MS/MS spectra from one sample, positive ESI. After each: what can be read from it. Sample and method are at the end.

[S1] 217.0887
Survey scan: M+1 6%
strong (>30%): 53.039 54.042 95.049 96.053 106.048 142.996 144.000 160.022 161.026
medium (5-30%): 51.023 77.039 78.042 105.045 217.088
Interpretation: Probably not a sample metabolite as such: magnesium adduct ion, MgC4H16N3O4Na+. Estimated probability 0.55. RT 9.0 min. Collision energy 57.

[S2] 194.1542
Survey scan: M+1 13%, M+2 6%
strong (>30%): 194.154 [precursor]
weak (<5%): 56.050 [C3H6N+ (C9H14O lost)] 67.054 [C5H7+ (C7H13NO lost)] 70.065 [C4H8N+ (C8H12O lost)] 79.054 [C6H7+ (C6H13NO lost)] 81.070 [C6H9+ (C6H11NO lost)] 84.044 [C4H6NO+ (C8H14 lost)] 84.081 [C5H10N+ (C7H10O lost)] 91.054 [C7H7+ (C5H13NO lost)] 93.070 [C7H9+ (C5H11NO lost)] 95.086 [C7H11+ (C5H9NO lost)] 98.060 [C5H8NO+ (C7H12 lost)] 135.044 188.925
Interpretation: C12H20NO+; most likely C12H19NO as [M+H]+. No structure assigned. Estimated probability 0.85. RT 9.0 min. Collision energy 57.
Candidates for C12H19NO [M+H]+, with the chance of each: 1-azatricyclo[7.3.1.05,13]tridecan-2-one, O=C1CCC2CCCC3CCCN1C32, p=15%; 4-methyl-9-azatricyclo[7.3.0.03,5]dodecan-8-one, CC1C2CCC(=O)N3CCCC3CC12, p=6%; C=CCC1CCCC(=O)N2CCCC12, p=5%; something else, p=74%

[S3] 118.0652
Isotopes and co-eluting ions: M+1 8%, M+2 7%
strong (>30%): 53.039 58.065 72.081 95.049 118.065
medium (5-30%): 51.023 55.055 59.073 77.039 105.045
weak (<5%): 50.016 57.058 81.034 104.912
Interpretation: Composition C8H8N+; not identified further. RT 9.0 min. Collision energy 57.

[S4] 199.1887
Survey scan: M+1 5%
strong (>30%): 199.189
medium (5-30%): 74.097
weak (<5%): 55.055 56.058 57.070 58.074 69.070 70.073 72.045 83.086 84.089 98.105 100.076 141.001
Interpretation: [M+H]+ of C12H23NO; best candidate, uncertain: Azacyclotridecan-2-one, O=C1CCCCCCCCCCCN1. The selected precursor is its M+1 isotope peak. Estimated probability 0.56. RT 9.0 min. Collision energy 57.

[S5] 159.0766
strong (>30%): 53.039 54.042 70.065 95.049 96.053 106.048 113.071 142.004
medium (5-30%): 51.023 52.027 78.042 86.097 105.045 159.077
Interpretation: Composition C6H11N2O3+; not identified further. A better scan would help confirm this. The spectrum may be mixed. RT 9.0 min. Collision energy 57.

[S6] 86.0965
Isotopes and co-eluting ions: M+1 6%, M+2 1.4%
strong (>30%): 86.097 [precursor]
medium (5-30%): 57.058 69.034 69.070 [C5H9+ (NH3 lost)]
weak (<5%): 53.002 56.050 [C3H6N+ (C2H6 lost)] 58.065 [C3H8N+ (C2H4 lost)]
Interpretation: C5H12N+; most likely C5H11N as [M+H]+. No structure assigned. Estimated probability 0.80. RT 9.0 min. Collision energy 57.
Candidates for C5H11N [M+H]+, with the chance of each: pentan-2-imine, CCCC(C)=N, p=7%; Piperidine, C1CCNCC1, p=7%; something else, p=86%

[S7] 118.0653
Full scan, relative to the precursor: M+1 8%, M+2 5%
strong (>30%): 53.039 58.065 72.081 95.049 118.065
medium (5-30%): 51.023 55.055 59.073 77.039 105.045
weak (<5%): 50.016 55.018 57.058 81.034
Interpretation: Composition C8H8N+; not identified further. RT 9.1 min. Collision energy 57.

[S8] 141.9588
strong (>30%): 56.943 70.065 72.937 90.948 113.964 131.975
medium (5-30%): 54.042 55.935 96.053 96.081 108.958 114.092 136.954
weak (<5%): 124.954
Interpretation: Reads as inorganic or metal-containing ion. Estimated probability 0.80. RT 9.0 min. Collision energy 57.

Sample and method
Source given for the study: Eggerthella lenta
MS platform: Thermo Q Exactive HF hybrid Orbitrap
Sample: time point: TP3; sample: R_2243_TP3i_2; time: 44
Data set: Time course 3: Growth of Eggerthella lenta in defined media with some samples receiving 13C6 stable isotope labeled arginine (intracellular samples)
